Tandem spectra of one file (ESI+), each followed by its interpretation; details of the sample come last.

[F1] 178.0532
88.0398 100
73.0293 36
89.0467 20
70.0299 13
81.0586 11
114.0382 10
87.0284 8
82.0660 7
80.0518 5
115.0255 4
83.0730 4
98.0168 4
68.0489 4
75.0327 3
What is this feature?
Tentatively 2-amino-3-prop-2-enylsulfinylpropanoic acid, C=CC[S+]([O-])CC(N)C(=O)O (C6H11NO3S, [M+H]+). Likely class: Carboxylic acids and derivatives. A better scan would help confirm this. (p = 0.57). Retention 0.3 min.
Chance of each structure for C6H11NO3S [M+H]+: 2-amino-3-prop-2-enylsulfinylpropanoic acid, C=CC[S+]([O-])CC(N)C(=O)O (57%); not listed (43%)
Peaks: 114.0382 C5H8NS+ loss of CH2O2 + H2O; 88.0398 C3H6NO2+ loss of C3H6OS; 82.0660 C5H8N+ loss of CH4O3S; 73.0293 C3H5O2+ loss of C3H7NOS

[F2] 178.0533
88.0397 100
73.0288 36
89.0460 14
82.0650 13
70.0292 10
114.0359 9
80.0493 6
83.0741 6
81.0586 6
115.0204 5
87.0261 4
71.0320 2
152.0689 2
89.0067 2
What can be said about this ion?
Tentatively S-(1-Propenyl)-cysteine sulfoxide, CC=C[S+]([O-])CC(N)C(=O)O (C6H11NO3S, [M+H]+). Likely class: Carboxylic acids and derivatives. (p = 0.53). Retention 0.3 min.
Chance of each structure for C6H11NO3S [M+H]+: S-(1-Propenyl)-cysteine sulfoxide, CC=C[S+]([O-])CC(N)C(=O)O (53%); not listed (47%)
Peaks: 115.0204 C5H7OS+ loss of CH5NO2; 88.0397 C3H6NO2+ loss of C3H6OS; 87.0261 C4H7S+ loss of C2H5NO3; 82.0650 C5H8N+ loss of CH4O3S; 80.0493 C5H6N+ loss of CH6O3S; 73.0288 C3H5O2+ loss of C3H7NOS; 70.0292 C3H4NO+ loss of C3H8O2S

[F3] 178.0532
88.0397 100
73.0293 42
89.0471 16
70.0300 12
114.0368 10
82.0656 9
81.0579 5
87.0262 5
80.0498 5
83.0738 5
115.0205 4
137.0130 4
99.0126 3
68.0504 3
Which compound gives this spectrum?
Tentatively S-(1-Propenyl)-cysteine sulfoxide, CC=C[S+]([O-])CC(N)C(=O)O (C6H11NO3S, [M+H]+). Likely class: Carboxylic acids and derivatives. (p = 0.53). Retention 0.3 min.
Chance of each structure for C6H11NO3S [M+H]+: S-(1-Propenyl)-cysteine sulfoxide, CC=C[S+]([O-])CC(N)C(=O)O (53%); not listed (47%)
Peaks: 115.0205 C5H7OS+ loss of CH5NO2; 114.0368 C5H8NS+ loss of CH2O2 + H2O; 88.0397 C3H6NO2+ loss of C3H6OS; 87.0262 C4H7S+ loss of C2H5NO3; 82.0656 C5H8N+ loss of CH4O3S; 80.0498 C5H6N+ loss of CH6O3S; 73.0293 C3H5O2+ loss of C3H7NOS

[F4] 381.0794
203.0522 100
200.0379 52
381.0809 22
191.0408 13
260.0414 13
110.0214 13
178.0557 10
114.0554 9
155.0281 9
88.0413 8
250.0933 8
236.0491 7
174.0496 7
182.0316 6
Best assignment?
Ion formula probably C15H18NaO10+. A better scan would help confirm this. (p = 0.75). Retention 0.4 min.
Peaks: 381.0809 C15H18NaO10+ precursor; 203.0522 C6H12NaO6+ loss of C9H6O4

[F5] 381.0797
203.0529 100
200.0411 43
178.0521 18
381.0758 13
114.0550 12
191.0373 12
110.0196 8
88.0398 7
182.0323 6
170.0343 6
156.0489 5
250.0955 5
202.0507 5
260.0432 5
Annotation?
Ion formula probably C15H18NaO10+. A better scan would help confirm this. (p = 0.73). Retention 0.4 min.
Peaks: 381.0758 C15H18NaO10+ precursor; 203.0529 C6H12NaO6+ loss of C9H6O4

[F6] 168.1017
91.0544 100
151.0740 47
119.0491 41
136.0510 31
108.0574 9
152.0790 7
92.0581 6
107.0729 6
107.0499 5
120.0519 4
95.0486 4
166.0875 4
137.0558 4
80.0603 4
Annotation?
The ion is C9H14NO2+. A better scan would help confirm this. (p = 0.98). Retention 0.4 min.
Peaks: 136.0510 C8H8O2+•; 119.0491 C8H7O+ loss of CH7NO; 107.0499 C7H7O+ loss of C2H7NO; 95.0486 C6H7O+ loss of C3H7NO; 91.0544 C7H7+ loss of C2H7NO2

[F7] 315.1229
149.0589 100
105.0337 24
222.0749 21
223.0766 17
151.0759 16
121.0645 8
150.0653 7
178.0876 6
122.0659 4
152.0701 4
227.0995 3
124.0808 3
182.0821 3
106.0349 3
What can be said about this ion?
C18H19O5+; most likely C18H18O5 as [M+H]+. No structure assigned. (p = 0.84). Retention 0.5 min.
Chance of each structure for C18H18O5 [M+H]+: Diethylene glycol dibenzoate, O=C(OCCOCCOC(=O)c1ccccc1)c1ccccc1 (44%); not listed (56%)
Peaks: 151.0759 C9H11O2+ loss of C9H8O3; 149.0589 C9H9O2+ loss of C9H10O3; 121.0645 C8H9O+ loss of C10H10O4; 105.0337 C7H5O+

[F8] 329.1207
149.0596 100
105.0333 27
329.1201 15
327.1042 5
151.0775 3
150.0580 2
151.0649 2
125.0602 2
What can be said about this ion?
Ranked ion formulas (unconfirmed): C13H22NaO8+ 0.62; C19H21O3S+ 0.37. Top candidate: [M+Na]+ of C13H22O8. Under C13H22NaO8+: peaks explained: 149.0596 C9H9O2+, 105.0333 C7H5O+. Retention 0.7 min.

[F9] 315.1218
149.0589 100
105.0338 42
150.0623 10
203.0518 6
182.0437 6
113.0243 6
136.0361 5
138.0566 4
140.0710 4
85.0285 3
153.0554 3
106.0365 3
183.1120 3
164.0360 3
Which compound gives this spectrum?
Likely Diethylene glycol dibenzoate, O=C(OCCOCCOC(=O)c1ccccc1)c1ccccc1 (C18H18O5, [M+H]+). A better scan would help confirm this. (p = 0.74). Retention 0.7 min.
Chance of each structure for C18H18O5 [M+H]+: Diethylene glycol dibenzoate, O=C(OCCOCCOC(=O)c1ccccc1)c1ccccc1 (74%); not listed (26%)
Peaks: 149.0589 C9H9O2+ (piece *CCOC(=O)c1ccccc1); 105.0338 C7H5O+ benzoyl

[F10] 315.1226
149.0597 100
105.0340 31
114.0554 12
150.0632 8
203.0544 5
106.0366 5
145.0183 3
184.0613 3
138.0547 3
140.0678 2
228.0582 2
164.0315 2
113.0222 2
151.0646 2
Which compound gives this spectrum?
Likely Diethylene glycol dibenzoate, O=C(OCCOCCOC(=O)c1ccccc1)c1ccccc1 (C18H18O5, [M+H]+). A better scan would help confirm this. (p = 0.87). Retention 0.9 min.
Chance of each structure for C18H18O5 [M+H]+: Diethylene glycol dibenzoate, O=C(OCCOCCOC(=O)c1ccccc1)c1ccccc1 (87%); not listed (13%)
Peaks: 149.0597 C9H9O2+ (piece *CCOC(=O)c1ccccc1); 105.0340 C7H5O+ benzoyl

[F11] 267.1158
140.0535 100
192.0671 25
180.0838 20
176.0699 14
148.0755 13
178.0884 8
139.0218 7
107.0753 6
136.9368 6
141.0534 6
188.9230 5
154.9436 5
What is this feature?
Ranked ion formulas (unconfirmed): C13H19N2O2S+ 0.42. Retention 0.9 min.

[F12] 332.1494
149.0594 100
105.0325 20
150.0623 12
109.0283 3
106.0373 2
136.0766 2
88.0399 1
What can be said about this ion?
Likely Diethylene glycol dibenzoate, O=C(OCCOCCOC(=O)c1ccccc1)c1ccccc1 or a close isomer (C18H18O5, [M+NH4]+). Likely class: Benzene and substituted derivatives. (p = 0.89). Retention 1.3 min.
Chance of each structure for C18H18O5 [M+NH4]+: Diethylene glycol dibenzoate, O=C(OCCOCCOC(=O)c1ccccc1)c1ccccc1 (49%); not listed (51%)
Peaks: 149.0594 C9H9O2+ loss of C9H13NO3

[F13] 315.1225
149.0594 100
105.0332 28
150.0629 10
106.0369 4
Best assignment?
Likely Diethylene glycol dibenzoate, O=C(OCCOCCOC(=O)c1ccccc1)c1ccccc1 or a close isomer (C18H18O5, [M+H]+). (p = 0.89). Retention 1.5 min.
Chance of each structure for C18H18O5 [M+H]+: Diethylene glycol dibenzoate, O=C(OCCOCCOC(=O)c1ccccc1)c1ccccc1 (42%); not listed (58%)
Peaks: 149.0594 C9H9O2+ loss of C9H10O3; 105.0332 C7H5O+

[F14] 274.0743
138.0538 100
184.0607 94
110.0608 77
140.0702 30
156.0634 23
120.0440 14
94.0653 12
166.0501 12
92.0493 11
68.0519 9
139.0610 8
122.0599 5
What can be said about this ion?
Ion formula probably C11H16NO5S+. (p = 0.51). Retention 2.8 min.
Peaks: 184.0607 C8H10NO4+ loss of C3H6OS; 166.0501 C8H8NO3+ loss of C3H8O2S; 140.0702 C7H10NO2+ loss of C4H6O3S; 139.0610 C4H11O5+ loss of C7H5NS; 122.0599 C7H8NO+ loss of C4H8O4S; 120.0440 C7H6NO+ loss of C4H10O4S; 110.0608 C6H8NO+ loss of C5H8O4S; 94.0653 C6H8N+ loss of C5H8O5S; 92.0493 C6H6N+ loss of C5H10O5S

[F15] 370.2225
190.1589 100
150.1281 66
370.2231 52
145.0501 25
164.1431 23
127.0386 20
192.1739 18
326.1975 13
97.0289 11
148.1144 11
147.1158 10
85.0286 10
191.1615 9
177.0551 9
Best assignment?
Ion formula probably C19H32NO6+. (p = 0.59). Retention 2.9 min.
Peaks: 370.2231 C19H32NO6+ precursor; 326.1975 C17H28NO5+ loss of C2H4O; 192.1739 C13H22N+ loss of C6H10O6; 190.1589 C13H20N+ loss of C6H12O6; 177.0551 C10H9O3+ loss of C9H23NO3; 164.1431 C11H18N+; 150.1281 C10H16N+; 145.0501 C6H9O4+; 127.0386 C6H7O3+; 97.0289 C5H5O2+; 85.0286 C4H5O2+

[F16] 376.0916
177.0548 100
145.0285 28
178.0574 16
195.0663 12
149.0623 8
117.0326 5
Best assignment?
No confident match or formula. Retention 3.0 min.

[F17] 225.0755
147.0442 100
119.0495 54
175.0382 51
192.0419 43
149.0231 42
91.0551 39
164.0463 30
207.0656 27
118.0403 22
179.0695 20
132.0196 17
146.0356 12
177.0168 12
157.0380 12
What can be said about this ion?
Tentatively Sinapic acid, COc1cc(C=CC(=O)O)cc(OC)c1O (C11H12O5, [M+H]+). Likely class: Cinnamic acids and derivatives. (p = 0.55). Retention 3.2 min.
Chance of each structure for C11H12O5 [M+H]+: Sinapic acid, COc1cc(C=CC(=O)O)cc(OC)c1O (55%); 3-(3-hydroxy-4,5-dimethoxyphenyl)prop-2-enoic acid, COc1cc(C=CC(=O)O)cc(O)c1OC (8%); not listed (37%)
Peaks: 207.0656 C11H11O4+ loss of H2O; 192.0419 C10H8O4+•; 179.0695 C10H11O3+ loss of CH2O2; 175.0382 C10H7O3+ loss of CH6O2; 164.0463 C9H8O3+•; 149.0231 C8H5O3+ loss of C3H8O2; 147.0442 C9H7O2+ loss of C2H6O3; 146.0356 C9H6O2+•; 119.0495 C8H7O+ loss of C3H6O4; 91.0551 C7H7+ loss of C4H6O5

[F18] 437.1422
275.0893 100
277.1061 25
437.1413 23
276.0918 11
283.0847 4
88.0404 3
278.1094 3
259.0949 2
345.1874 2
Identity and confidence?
Ion formula probably C19H26NaO10+. (p = 0.84). Retention 3.3 min.
Peaks: 437.1413 C19H26NaO10+ precursor; 277.1061 C15H17O5+ loss of C4H9NaO5; 275.0893 C13H16NaO5+ loss of C6H10O5

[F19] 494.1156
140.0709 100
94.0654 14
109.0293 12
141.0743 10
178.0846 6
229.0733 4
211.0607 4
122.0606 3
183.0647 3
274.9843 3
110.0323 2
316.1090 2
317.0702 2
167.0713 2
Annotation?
By mass alone: 140.0709 C7H10NO2+, 94.0654 C6H8N+. Retention 3.4 min.

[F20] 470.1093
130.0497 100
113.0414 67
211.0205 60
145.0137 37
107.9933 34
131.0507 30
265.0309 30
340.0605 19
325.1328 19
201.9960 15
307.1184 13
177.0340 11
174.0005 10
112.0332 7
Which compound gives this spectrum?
By mass alone: 145.0137 C5H5O5+, 130.0497 C5H8NO3+. Retention 3.5 min.

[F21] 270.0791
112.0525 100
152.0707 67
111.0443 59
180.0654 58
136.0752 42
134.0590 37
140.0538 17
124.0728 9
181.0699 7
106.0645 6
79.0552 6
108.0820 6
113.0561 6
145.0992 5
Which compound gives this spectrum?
Ranked ion formulas (unconfirmed): C12H16NO4S+ 0.43. By mass alone: 152.0707 C8H10NO2+, 111.0443 C6H7O2+, 106.0645 C7H8N+. Retention 4.0 min.

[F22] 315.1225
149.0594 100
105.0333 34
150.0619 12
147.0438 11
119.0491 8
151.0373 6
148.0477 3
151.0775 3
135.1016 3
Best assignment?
Likely Diethylene glycol dibenzoate, O=C(OCCOCCOC(=O)c1ccccc1)c1ccccc1 or a close isomer (C18H18O5, [M+H]+). (p = 0.88). Retention 4.2 min.
Chance of each structure for C18H18O5 [M+H]+: Diethylene glycol dibenzoate, O=C(OCCOCCOC(=O)c1ccccc1)c1ccccc1 (41%); not listed (59%)
Peaks: 149.0594 C9H9O2+ loss of C9H10O3; 147.0438 C9H7O2+ loss of C9H12O3; 119.0491 C8H7O+ loss of C10H12O4; 105.0333 C7H5O+

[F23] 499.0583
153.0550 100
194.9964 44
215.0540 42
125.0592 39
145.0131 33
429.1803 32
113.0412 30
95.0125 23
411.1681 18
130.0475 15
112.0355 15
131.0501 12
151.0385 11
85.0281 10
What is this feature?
By mass alone: 153.0550 C8H9O3+, 145.0131 C5H5O5+, 95.0125 C5H3O2+, 85.0281 C4H5O2+. Retention 4.3 min.

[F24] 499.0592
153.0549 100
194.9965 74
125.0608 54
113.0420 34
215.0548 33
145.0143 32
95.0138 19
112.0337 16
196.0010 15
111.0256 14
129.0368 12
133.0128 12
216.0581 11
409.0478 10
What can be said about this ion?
By mass alone: 153.0549 C8H9O3+. Retention 4.4 min.

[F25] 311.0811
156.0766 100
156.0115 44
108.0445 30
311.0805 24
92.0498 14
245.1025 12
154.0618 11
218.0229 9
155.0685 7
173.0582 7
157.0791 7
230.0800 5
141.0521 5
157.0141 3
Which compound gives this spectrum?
Likely Sulfadimethoxine, COc1cc(NS(=O)(=O)c2ccc(N)cc2)nc(OC)n1 (C12H14N4O4S, [M+H]+). Likely class: Benzene and substituted derivatives. (p = 0.79). Retention 4.4 min.
Chance of each structure for C12H14N4O4S [M+H]+: Sulfadimethoxine, COc1cc(NS(=O)(=O)c2ccc(N)cc2)nc(OC)n1 (79%); sulphamoprine, COc1cc(OC)nc(NS(=O)(=O)c2ccc(N)cc2)n1 (9%); Sulfadoxine, COc1ncnc(NS(=O)(=O)c2ccc(N)cc2)c1OC (5%); not listed (7%)
Peaks: 311.0805 C12H15N4O4S+ precursor; 245.1025 C12H13N4O2+ loss of H2O2S; 218.0229 C6H8N3O4S+ (piece *S(=O)(=O)Nc1cc(OC)nc(OC)n1); 156.0766 C6H10N3O2+ (piece *Nc1cc(OC)nc(OC)n1); 156.0115 C6H6NO2S+ (piece *S(=O)(=O)c1ccc(N)cc1); 154.0618 C6H8N3O2+ (piece *Nc1cc(OC)nc(OC)n1); 108.0445 C6H6NO+; 92.0498 C6H6N+ (piece *c1ccc(N)cc1)

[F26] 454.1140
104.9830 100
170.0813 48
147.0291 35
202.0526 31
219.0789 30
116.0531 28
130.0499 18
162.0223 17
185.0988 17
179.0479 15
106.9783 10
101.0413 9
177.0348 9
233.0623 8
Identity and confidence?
By mass alone: 170.0813 C8H12NO3+, 147.0291 C5H7O5+, 130.0499 C5H8NO3+. Retention 4.5 min.

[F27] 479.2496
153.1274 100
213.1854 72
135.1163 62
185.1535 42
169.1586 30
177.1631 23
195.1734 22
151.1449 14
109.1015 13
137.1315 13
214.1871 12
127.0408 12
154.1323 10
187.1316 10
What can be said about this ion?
Ranked ion formulas (unconfirmed): C23H35N4O7+ 0.08. By mass alone: 169.1586 C11H21O+, 153.1274 C10H17O+, 135.1163 C10H15+, 109.1015 C8H13+. Retention 4.5 min.

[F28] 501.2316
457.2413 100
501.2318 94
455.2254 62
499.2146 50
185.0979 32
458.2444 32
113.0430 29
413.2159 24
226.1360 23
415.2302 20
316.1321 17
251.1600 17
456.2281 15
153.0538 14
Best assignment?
Ranked ion formulas (unconfirmed): C23H34N4NaO7+ 0.12. Precursor loses CO2 to 457.2413, CH2O2 to 455.2254, C3H2O3 to 415.2302. Retention 4.6 min.

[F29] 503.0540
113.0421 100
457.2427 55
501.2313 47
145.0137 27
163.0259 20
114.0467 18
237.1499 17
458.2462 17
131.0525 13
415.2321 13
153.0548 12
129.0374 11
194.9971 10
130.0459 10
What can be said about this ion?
By mass alone: 153.0548 C8H9O3+, 145.0137 C5H5O5+. Retention 4.6 min.

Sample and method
Source given for the study: food metagenome
Mass spectrometer: maXis
Study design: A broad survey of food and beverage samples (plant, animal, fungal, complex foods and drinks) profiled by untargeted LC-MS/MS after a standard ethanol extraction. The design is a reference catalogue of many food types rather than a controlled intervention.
Setting: solid material, frozen
Extract: ethanol-water (19:1)
Food category: food_source_plant
Method: C18 reverse phase UHPLC, ESI positive, Bruker maXis impact HD
Material: Onions_mature_raw
Study: GFOP - Food - Beverage - Data set 1
Keywords: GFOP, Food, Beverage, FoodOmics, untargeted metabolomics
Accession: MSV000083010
